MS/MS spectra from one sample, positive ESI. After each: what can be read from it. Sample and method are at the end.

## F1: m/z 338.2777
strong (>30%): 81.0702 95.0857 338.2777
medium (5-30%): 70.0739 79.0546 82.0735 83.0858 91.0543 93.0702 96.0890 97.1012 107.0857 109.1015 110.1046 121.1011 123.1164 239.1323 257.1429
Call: Tentatively the lipid MG 18:2 (C21H38O4, [M+H-H2O]+). What was isolated is the M+1 isotope of that ion. It comes off at 7.9 min.

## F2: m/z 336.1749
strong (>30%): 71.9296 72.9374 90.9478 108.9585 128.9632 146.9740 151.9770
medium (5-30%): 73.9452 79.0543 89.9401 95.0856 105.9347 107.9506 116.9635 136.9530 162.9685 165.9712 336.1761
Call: Fragments with one fitting formula: 95.0856 C7H11+, 79.0543 C6H7+. Formula: undetermined. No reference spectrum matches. It comes off at 7.9 min.

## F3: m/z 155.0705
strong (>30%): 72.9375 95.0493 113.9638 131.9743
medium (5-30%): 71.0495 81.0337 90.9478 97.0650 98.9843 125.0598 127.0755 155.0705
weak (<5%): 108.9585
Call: The ion is C8H11O3+. Some main peaks are unassigned, so the spectrum may be mixed. It comes off at 7.9 min.

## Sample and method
The study covers: Homo sapiens, Solanum lycopersicum
Acquired on: Q Exactive
Preparation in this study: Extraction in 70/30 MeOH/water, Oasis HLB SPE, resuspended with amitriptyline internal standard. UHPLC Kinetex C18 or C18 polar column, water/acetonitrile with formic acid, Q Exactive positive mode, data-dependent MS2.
Study design: Benchmark dataset of mixtures of four extracts (human serum reference material, two human fecal samples, tomato seedling) combined at defined ratios. Runs were acquired on a Q Exactive under three chromatographic conditions to test ordination methods on gradients of sample proportions.
Method: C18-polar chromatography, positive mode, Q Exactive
Extract: 70/30 methanol/water, SPE
Material: mixture of extracts
Group: mixture percent fecal 1_fecal 2_tomato_serum: 50_0_50_0
Study: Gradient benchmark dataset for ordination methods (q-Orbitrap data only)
